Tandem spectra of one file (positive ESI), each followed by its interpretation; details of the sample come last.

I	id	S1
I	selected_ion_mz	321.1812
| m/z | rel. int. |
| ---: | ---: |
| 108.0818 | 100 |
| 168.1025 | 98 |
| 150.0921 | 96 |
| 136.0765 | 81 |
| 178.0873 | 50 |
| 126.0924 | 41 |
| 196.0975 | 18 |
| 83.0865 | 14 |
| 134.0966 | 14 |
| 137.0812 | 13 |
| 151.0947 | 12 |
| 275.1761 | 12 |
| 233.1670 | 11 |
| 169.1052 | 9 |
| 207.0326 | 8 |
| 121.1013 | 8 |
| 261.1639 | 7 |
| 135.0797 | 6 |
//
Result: Ion C17H25N2O4+, likely [M+H]+ of C17H24N2O4; structure open. Retention 3.9 min.
Assigned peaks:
  275.1761 C16H23N2O2+ (loss of CH2O2)
  233.1670 C14H21N2O+ (loss of C3H4O3)
  196.0975 C10H14NO3+ (loss of C7H11NO)
  178.0873 C10H12NO2+ (loss of C7H13NO2)
  168.1025 C9H14NO2+ (loss of C8H11NO2)
  150.0921 C9H12NO+ (loss of C8H13NO3)
  136.0765 C8H10NO+ (loss of C9H15NO3)
  134.0966 C9H12N+ (loss of C8H13NO4)
  126.0924 C7H12NO+ (loss of C10H13NO3)
  121.1013 C9H13+
  108.0818 C7H10N+
  83.0865 C6H11+

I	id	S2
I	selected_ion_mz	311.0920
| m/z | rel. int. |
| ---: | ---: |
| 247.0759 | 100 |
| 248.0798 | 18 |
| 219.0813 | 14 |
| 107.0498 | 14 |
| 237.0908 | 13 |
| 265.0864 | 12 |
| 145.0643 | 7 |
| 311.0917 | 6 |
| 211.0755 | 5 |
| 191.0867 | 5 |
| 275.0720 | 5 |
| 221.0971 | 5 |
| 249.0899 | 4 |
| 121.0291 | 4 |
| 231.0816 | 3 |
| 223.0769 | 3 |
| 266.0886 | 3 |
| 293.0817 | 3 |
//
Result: Ion C18H15O5+, likely [M+H]+ of C18H14O5; structure open. Retention 3.5 min.
Assigned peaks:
  311.0917 C18H15O5+ precursor
  275.0720 C18H11O3+ (loss of 2 H2O)
  265.0864 C17H13O3+ (loss of CH2O2)
  247.0759 C17H11O2+ (loss of CH2O2 + H2O)
  237.0908 C16H13O2+ (loss of C2H2O3)
  221.0971 C16H13O+ (loss of C2H2O4)
  219.0813 C16H11O+ (loss of C2H4O4)
  211.0755 C14H11O2+ (loss of C4H4O3)
  191.0867 C15H11+ (loss of C3H4O5)
  107.0498 C7H7O+

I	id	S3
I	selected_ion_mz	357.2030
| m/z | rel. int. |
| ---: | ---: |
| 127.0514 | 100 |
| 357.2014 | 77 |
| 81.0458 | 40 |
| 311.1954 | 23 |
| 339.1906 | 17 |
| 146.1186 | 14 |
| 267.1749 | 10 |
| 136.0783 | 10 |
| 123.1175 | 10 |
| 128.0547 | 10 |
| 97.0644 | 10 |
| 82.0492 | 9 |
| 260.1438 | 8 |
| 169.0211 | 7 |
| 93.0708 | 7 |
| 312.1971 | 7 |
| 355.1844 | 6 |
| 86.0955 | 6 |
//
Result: By mass alone: 146.1186 C7H16NO2+, 123.1175 C9H15+, 93.0708 C7H9+, 81.0458 C4H5N2+. Formula: undetermined. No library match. Retention 2.9 min.

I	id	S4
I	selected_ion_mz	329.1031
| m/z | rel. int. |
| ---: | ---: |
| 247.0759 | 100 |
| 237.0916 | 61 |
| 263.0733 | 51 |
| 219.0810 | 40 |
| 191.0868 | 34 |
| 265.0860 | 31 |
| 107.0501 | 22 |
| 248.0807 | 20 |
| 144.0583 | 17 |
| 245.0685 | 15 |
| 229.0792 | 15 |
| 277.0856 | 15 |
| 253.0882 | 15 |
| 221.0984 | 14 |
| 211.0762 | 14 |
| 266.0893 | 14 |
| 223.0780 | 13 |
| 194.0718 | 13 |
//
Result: Ion C18H17O6+, likely [M+H]+ of C18H16O6; structure open. Retention 3.5 min.
Assigned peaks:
  265.0860 C17H13O3+ (loss of CH2O2 + H2O)
  253.0882 C16H13O3+ (loss of C2H4O3)
  247.0759 C17H11O2+ (loss of CH6O4)
  237.0916 C16H13O2+ (loss of C2H4O4)
  219.0810 C16H11O+ (loss of C2H6O5)
  211.0762 C14H11O2+ (loss of C4H6O4)
  191.0868 C15H11+ (loss of C3H6O6)
  144.0583 C10H8O+•
  107.0501 C7H7O+

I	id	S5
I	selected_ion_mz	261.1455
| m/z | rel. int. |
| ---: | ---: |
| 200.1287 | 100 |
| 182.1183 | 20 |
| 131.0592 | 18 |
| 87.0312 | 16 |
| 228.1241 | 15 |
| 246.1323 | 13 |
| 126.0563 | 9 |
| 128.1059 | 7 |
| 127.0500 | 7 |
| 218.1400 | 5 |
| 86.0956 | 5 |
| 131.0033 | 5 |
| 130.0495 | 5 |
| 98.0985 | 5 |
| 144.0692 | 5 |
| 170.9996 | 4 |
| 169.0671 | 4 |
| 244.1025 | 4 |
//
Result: Best ion formula, uncertain: C11H21N2O5+. Retention 0.5 min.
Assigned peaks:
  218.1400 C10H20NO4+ (loss of HNCO)
  200.1287 C10H18NO3+ (loss of CH3NO2)
  182.1183 C10H16NO2+ (loss of CH5NO3)
  130.0495 C5H8NO3+ (loss of C6H13NO2)
  127.0500 C5H7N2O2+ (loss of C6H14O3)
  126.0563 C6H8NO2+ (loss of C5H13NO3)

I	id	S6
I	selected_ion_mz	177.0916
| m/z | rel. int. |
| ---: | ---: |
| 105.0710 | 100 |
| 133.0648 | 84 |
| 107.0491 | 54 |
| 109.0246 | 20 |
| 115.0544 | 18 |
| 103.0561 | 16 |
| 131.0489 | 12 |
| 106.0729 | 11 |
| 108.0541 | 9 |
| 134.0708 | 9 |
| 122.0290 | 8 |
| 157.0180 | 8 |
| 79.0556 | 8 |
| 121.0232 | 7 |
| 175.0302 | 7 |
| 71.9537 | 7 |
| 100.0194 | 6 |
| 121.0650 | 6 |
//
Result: Best ion formula, uncertain: C11H13O2+. This spectrum alone may not be enough to confirm it. Retention 3.8 min.
Assigned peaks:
  133.0648 C9H9O+ (loss of C2H4O)
  131.0489 C9H7O+ (loss of C2H6O)
  121.0650 C8H9O+ (loss of C3H4O)
  115.0544 C9H7+ (loss of C2H6O2)
  107.0491 C7H7O+ (loss of C4H6O)
  105.0710 C8H9+ (loss of C3H4O2)

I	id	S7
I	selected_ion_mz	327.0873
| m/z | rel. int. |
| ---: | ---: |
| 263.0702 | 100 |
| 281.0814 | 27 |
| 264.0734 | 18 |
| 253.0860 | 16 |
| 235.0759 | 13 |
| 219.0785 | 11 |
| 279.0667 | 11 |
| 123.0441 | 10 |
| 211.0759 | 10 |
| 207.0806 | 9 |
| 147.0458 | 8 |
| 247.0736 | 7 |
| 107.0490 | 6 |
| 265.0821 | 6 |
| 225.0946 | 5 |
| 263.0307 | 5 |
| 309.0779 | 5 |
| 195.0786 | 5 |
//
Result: Ion C18H15O6+, likely [M+H]+ of C18H14O6; structure open. Retention 3.0 min.
Assigned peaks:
  309.0779 C18H13O5+ (loss of H2O)
  281.0814 C17H13O4+ (loss of CH2O2)
  279.0667 C17H11O4+ (loss of CH4O2)
  263.0702 C17H11O3+ (loss of CH2O2 + H2O)
  253.0860 C16H13O3+ (loss of C2H2O3)
  235.0759 C16H11O2+ (loss of C2H4O4)
  211.0759 C14H11O2+ (loss of C4H4O4)
  207.0806 C15H11O+ (loss of C3H4O5)
  107.0490 C7H7O+

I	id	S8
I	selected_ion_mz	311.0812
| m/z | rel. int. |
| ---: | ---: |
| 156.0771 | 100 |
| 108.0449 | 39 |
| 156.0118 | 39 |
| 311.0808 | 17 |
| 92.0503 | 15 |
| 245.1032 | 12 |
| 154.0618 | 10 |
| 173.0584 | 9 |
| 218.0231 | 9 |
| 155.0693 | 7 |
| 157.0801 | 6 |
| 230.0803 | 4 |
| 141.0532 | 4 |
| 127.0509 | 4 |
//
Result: Likely Sulfadimethoxine, COc1cc(NS(=O)(=O)c2ccc(N)cc2)nc(OC)n1 (C12H14N4O4S, [M+H]+). Likely class: Benzene and substituted derivatives. Retention 3.9 min.
Structure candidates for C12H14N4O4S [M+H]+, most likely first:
  Sulfadimethoxine, COc1cc(NS(=O)(=O)c2ccc(N)cc2)nc(OC)n1 0.79
  sulphamoprine, COc1cc(OC)nc(NS(=O)(=O)c2ccc(N)cc2)n1 0.09
  Sulfadoxine, COc1ncnc(NS(=O)(=O)c2ccc(N)cc2)c1OC 0.05
  other 0.07
Assigned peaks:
  311.0808 C12H15N4O4S+ precursor
  245.1032 C12H13N4O2+ (loss of H2O2S)
  218.0231 C6H8N3O4S+ (piece *S(=O)(=O)Nc1cc(OC)nc(OC)n1)
  156.0771 C6H10N3O2+ (piece *Nc1cc(OC)nc(OC)n1)
  156.0118 C6H6NO2S+ (piece *S(=O)(=O)c1ccc(N)cc1)
  154.0618 C6H8N3O2+ (piece *Nc1cc(OC)nc(OC)n1)
  108.0449 C6H6NO+
  92.0503 C6H6N+ (piece *c1ccc(N)cc1)

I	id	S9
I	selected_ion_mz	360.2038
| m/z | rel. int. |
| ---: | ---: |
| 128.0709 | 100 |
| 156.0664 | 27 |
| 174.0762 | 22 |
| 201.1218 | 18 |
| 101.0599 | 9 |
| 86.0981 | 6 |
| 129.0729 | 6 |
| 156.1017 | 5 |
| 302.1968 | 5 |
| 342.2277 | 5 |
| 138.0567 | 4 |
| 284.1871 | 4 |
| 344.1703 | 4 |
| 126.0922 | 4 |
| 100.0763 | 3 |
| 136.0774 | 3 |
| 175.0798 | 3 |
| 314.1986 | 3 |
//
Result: Ion C17H30NO7+, likely [M+H]+ of C17H29NO7; structure open. Retention 3.1 min.
Assigned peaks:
  302.1968 C15H28NO5+ (loss of C2H2O2)
  174.0762 C7H12NO4+ (loss of C10H18O3)
  156.1017 C8H14NO2+
  156.0664 C7H10NO3+
  128.0709 C6H10NO2+
  101.0599 C5H9O2+

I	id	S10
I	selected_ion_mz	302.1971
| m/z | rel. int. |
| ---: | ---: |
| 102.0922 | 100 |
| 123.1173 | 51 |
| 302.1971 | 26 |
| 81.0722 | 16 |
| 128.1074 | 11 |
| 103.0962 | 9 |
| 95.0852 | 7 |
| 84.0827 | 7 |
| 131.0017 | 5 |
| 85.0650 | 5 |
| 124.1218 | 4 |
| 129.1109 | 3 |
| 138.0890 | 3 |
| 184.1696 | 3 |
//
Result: Tentatively CC1(C)CC(OC(=O)CCC(=O)O)CC(C)(C)N1CCO (C15H27NO5, [M+H]+). Retention 1.0 min.
Structure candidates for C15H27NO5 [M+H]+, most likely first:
  CC1(C)CC(OC(=O)CCC(=O)O)CC(C)(C)N1CCO 0.65
  CC1(C)CC(O)CC(C)(C)N1CCOC(=O)CCC(=O)O 0.05
  CCON1C(C)(C)CC(OC(=O)CCC(=O)O)CC1(C)C 0.04
  CC(O)N1C(C)(C)CC(OC(=O)CCC(=O)O)CC1(C)C 0.03
  other 0.23
Assigned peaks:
  302.1971 C15H28NO5+ precursor
  128.1074 C7H14NO+ (loss of C8H14O4)
  123.1173 C9H15+ (loss of C6H13NO5)
  102.0922 C5H12NO+
  95.0852 C7H11+
  85.0650 C5H9O+

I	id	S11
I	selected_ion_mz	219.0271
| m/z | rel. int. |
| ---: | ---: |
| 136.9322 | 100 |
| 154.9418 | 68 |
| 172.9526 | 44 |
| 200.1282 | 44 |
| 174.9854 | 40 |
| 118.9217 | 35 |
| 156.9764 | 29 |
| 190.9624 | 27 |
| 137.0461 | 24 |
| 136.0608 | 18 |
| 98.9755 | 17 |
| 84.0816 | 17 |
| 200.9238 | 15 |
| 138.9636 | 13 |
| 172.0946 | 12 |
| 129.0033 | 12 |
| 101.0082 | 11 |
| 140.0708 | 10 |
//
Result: Reads as inorganic or metal-containing ion. A better scan would help confirm this. Retention 0.3 min.

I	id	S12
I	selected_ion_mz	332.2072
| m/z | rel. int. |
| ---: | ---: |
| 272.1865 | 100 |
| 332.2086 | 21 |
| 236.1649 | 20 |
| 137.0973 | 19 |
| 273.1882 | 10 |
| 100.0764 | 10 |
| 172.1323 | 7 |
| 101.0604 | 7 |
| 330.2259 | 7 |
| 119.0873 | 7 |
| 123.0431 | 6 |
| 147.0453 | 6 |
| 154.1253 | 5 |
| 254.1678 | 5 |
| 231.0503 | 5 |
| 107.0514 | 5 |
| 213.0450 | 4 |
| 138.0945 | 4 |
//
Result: Losses from the precursor: C2H4O2 to 272.1865. Ranked ion formulas (unconfirmed): C16H30NO6+ (score 0.58, explains 45%). Under C16H30NO6+: assigned ions: 272.1865 C14H26NO4+, 236.1649 C14H22NO2+, 147.0453 C9H7O2+, 137.0973 C9H13O+, 101.0604 C5H9O2+, 100.0764 C5H10NO+. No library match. Retention 3.1 min.

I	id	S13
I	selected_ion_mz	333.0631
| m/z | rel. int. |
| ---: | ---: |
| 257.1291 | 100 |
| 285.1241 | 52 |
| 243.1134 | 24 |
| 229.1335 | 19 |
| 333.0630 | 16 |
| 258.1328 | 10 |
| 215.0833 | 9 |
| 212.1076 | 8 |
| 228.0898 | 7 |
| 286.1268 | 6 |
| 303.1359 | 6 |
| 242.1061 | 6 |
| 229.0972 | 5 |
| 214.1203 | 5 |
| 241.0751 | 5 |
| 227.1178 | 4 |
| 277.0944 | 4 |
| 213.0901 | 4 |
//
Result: The ion is C12H14N4NaO4S+. Another ion of the same compound would help confirm this. Some main peaks are unassigned, so the spectrum may be mixed. Retention 3.9 min.

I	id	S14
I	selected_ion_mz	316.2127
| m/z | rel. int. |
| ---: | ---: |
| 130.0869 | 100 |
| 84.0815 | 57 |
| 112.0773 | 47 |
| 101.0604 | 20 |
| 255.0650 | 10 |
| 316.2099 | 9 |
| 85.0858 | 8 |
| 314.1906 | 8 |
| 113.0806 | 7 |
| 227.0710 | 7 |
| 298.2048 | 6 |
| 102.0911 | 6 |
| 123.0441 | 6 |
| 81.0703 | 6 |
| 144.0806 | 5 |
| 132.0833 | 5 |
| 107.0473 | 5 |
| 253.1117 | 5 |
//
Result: Best ion formula, uncertain: C16H30NO5+. A better scan would help confirm this. Retention 3.2 min.
Assigned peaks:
  316.2099 C16H30NO5+ precursor
  144.0806 C10H10N+ (loss of C6H20O5)
  130.0869 C6H12NO2+ (loss of C10H18O3)
  102.0911 C5H12NO+
  101.0604 C5H9O2+
  84.0815 C5H10N+
  81.0703 C6H9+

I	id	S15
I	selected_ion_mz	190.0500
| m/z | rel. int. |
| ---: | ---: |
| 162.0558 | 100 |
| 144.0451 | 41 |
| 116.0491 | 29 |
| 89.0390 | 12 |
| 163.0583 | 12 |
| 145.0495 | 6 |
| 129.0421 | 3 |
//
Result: Likely Kynurenic acid, O=C(O)c1cc(=O)c2ccccc2[nH]1 (C10H7NO3, [M+H]+). Likely class: Quinolines and derivatives. Retention 1.6 min.
Structure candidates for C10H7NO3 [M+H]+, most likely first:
  Kynurenic acid, O=C(O)c1cc(=O)c2ccccc2[nH]1 0.71
  8-hydroxy-2-quinolinecarboxylic acid, O=C(O)c1ccc2cccc(O)c2n1 0.05
  other 0.24
Assigned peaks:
  162.0558 C9H8NO2+ (loss of CO)
  144.0451 C9H6NO+ (loss of CH2O2)
  116.0491 C8H6N+ (loss of C2H2O3)
  89.0390 C7H5+ (loss of C3H3NO3)

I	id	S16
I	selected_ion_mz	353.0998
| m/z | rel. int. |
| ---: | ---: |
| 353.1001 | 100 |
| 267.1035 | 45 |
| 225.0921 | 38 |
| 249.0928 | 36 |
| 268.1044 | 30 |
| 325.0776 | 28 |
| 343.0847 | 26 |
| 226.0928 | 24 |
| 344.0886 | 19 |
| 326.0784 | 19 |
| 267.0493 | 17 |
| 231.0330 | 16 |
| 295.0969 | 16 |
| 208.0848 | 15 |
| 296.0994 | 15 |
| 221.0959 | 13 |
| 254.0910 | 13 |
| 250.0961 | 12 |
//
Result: Best ion formula, uncertain: C18H18NaO6+. A better scan would help confirm this. Retention 3.7 min.

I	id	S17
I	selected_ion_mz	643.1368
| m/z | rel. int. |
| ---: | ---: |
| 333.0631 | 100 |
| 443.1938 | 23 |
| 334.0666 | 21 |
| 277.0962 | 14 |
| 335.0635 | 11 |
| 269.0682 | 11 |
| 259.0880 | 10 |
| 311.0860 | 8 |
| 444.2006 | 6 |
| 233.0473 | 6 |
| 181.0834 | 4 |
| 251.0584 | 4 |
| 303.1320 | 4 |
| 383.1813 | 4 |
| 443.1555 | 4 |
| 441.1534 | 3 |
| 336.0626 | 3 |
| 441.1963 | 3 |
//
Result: Best ion formula, uncertain: C24H28N8NaO8S2+. A better scan would help confirm this. Retention 3.9 min.

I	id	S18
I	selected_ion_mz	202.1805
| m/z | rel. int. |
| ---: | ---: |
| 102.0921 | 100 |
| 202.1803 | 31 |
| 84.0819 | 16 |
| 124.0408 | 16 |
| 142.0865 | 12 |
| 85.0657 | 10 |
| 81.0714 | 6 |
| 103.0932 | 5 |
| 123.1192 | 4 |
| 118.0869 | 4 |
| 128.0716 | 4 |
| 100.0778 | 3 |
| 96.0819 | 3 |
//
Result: The ion is C11H24NO2+. A better scan would help confirm this. Retention 0.3 min.
Structure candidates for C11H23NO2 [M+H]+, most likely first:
  4-Hydroxy-1-(2-hydroxyethyl)-2,2,6,6-tetramethylpiperidine, CC1(C)CC(O)CC(C)(C)N1CCO 0.32
  1-(1-hydroxyethyl)-2,2,6,6-tetramethylpiperidin-4-ol, CC(O)N1C(C)(C)CC(O)CC1(C)C 0.03
  other 0.65
Assigned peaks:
  202.1803 C11H24NO2+ precursor
  102.0921 C5H12NO+ (loss of C6H12O)
  85.0657 C5H9O+ (loss of C6H15NO)
  84.0819 C5H10N+ (loss of C6H14O2)

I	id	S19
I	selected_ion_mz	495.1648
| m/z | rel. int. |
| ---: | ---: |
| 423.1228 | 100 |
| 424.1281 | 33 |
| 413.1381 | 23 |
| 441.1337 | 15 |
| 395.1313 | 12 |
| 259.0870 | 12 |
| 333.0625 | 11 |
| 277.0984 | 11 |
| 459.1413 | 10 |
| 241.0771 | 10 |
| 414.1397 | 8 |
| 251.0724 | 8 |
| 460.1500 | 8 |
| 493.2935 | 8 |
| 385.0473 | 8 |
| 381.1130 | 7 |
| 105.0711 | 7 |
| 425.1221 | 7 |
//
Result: Best ion formula, uncertain: C27H27O9+. Retention 3.9 min.
Assigned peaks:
  441.1337 C27H21O6+ (loss of 3 H2O)
  425.1221 C23H21O8+ (loss of C4H6O)
  423.1228 C27H19O5+ (loss of H8O4)
  413.1381 C26H21O5+ (loss of CH6O4)
  395.1313 C26H19O4+ (loss of CH8O5)
  381.1130 C25H17O4+ (loss of C2H10O5)
  333.0625 C16H13O8+ (loss of C11H14O)
  251.0724 C16H11O3+
  105.0711 C8H9+

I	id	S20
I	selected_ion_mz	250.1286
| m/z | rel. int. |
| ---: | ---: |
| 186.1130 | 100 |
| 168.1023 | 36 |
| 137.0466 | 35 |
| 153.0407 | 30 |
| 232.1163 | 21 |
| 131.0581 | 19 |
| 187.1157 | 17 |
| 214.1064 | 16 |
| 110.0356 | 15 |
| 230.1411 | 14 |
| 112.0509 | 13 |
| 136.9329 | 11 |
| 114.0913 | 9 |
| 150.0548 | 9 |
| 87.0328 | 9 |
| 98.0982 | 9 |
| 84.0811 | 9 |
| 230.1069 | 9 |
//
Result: Ion C10H20NO6+, likely [M+H]+ of C10H19NO6; structure open. A better scan would help confirm this. Retention 0.3 min.
Assigned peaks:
  186.1130 C9H16NO3+ (loss of CH2O2 + H2O)
  168.1023 C9H14NO2+ (loss of CH6O4)
  153.0407 C4H9O6+ (loss of C6H11N)
  150.0548 C8H8NO2+ (loss of C2H12O4)
  114.0913 C6H12NO+ (loss of C4H8O5)
  84.0811 C5H10N+ (loss of C5H10O6)

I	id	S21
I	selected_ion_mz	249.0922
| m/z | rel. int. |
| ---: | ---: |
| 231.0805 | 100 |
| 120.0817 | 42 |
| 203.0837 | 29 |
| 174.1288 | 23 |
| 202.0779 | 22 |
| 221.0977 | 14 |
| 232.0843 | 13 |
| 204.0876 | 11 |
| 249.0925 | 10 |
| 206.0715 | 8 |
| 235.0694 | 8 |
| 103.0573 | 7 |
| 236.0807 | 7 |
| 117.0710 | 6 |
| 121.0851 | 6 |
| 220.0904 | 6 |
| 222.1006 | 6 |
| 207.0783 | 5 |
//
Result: Losses from the precursor: CO to 221.0977. By mass alone: 174.1288 C12H16N+, 120.0817 C8H10N+, 117.0710 C9H9+. Possible markers: 120.0817 (phenylalanine immonium). Formula: undetermined. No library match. Retention 3.6 min.

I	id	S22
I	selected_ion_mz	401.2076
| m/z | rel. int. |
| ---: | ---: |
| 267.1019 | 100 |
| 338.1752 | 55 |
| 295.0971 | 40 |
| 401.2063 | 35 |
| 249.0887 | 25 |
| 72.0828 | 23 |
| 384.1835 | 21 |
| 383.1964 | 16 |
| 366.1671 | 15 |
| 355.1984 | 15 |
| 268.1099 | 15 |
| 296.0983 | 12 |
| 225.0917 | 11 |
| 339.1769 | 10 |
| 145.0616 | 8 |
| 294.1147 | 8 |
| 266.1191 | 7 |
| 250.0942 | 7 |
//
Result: Best ion formula, uncertain: C22H29N2O5+. Retention 3.1 min.
Assigned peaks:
  384.1835 C22H26NO5+ (loss of NH3)
  383.1964 C22H27N2O4+ (loss of H2O)
  338.1752 C21H24NO3+ (loss of CH5NO2)
  268.1099 C17H16O3+•
  267.1019 C17H15O3+ (loss of C5H14N2O2)
  266.1191 C17H16NO2+ (loss of C5H13NO3)
  249.0887 C12H13N2O4+ (loss of C10H16O)
  225.0917 C15H13O2+ (loss of C7H16N2O3)
  145.0616 C5H9N2O3+

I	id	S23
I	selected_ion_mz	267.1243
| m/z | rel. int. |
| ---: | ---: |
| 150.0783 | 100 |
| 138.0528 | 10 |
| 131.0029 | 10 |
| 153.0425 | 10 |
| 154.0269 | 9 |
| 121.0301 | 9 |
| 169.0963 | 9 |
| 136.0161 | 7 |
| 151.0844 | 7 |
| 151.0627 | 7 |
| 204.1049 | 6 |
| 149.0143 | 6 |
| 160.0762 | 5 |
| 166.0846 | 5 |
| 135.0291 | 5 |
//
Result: Best ion formula, uncertain: C14H19O5+. This spectrum alone may not be enough to confirm it. Some main peaks are unassigned, so the spectrum may be mixed. Retention 0.7 min.

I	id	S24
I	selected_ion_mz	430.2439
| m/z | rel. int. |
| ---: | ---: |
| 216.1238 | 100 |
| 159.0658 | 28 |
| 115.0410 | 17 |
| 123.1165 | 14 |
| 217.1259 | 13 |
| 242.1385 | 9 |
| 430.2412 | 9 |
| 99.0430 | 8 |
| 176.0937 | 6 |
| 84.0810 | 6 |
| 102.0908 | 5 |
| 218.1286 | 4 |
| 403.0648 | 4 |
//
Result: Likely COC(=O)CCC(=O)OCCN1C(C)(C)CC(OC(=O)CCC(=O)OC)CC1(C)C (C21H35NO8, [M+H]+). Likely class: Carboxylic acids and derivatives. Retention 3.5 min.
Structure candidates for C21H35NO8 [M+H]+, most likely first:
  COC(=O)CCC(=O)OCCN1C(C)(C)CC(OC(=O)CCC(=O)OC)CC1(C)C 0.77
  other 0.23
Assigned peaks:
  430.2412 C21H36NO8+ precursor
  242.1385 C12H20NO4+ (loss of C9H16O4)
  216.1238 C10H18NO4+
  159.0658 C7H11O4+ (piece *CCOC(=O)CCC(=O)OC)
  123.1165 C9H15+
  102.0908 C5H12NO+
  84.0810 C5H10N+ tetrahydropyridinium (piperidine type)

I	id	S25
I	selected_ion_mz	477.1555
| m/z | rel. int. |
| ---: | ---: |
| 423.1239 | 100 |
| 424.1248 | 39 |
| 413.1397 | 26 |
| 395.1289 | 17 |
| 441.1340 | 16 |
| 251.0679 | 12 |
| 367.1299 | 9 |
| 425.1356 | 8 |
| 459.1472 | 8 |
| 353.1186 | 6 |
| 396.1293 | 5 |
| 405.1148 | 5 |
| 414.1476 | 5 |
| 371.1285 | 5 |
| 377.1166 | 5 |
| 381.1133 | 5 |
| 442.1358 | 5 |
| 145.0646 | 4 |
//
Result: Ion C27H25O8+, likely [M+H]+ of C27H24O8; structure open. Retention 3.8 min.
Assigned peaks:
  459.1472 C27H23O7+ (loss of H2O)
  441.1340 C27H21O6+ (loss of 2 H2O)
  423.1239 C27H19O5+ (loss of 3 H2O)
  413.1397 C26H21O5+ (loss of CH2O2 + H2O)
  405.1148 C27H17O4+ (loss of H8O4)
  395.1289 C26H19O4+ (loss of CH6O4)
  381.1133 C25H17O4+ (loss of C2H8O4)
  377.1166 C26H17O3+ (loss of CH8O5)
  371.1285 C24H19O4+ (loss of C3H6O4)
  353.1186 C24H17O3+ (loss of C3H8O5)
  145.0646 C10H9O+

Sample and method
Sample origin: Rhinoceros unicornis
Instrument: maXis
Study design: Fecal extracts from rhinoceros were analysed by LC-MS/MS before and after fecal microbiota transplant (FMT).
Method: maXis C18 UHPLC positive
Extract: methanol
Material: feces
Title: SD Zoo - Rhino FMT - Maxis
Tags: Rhino, fecal
MassIVE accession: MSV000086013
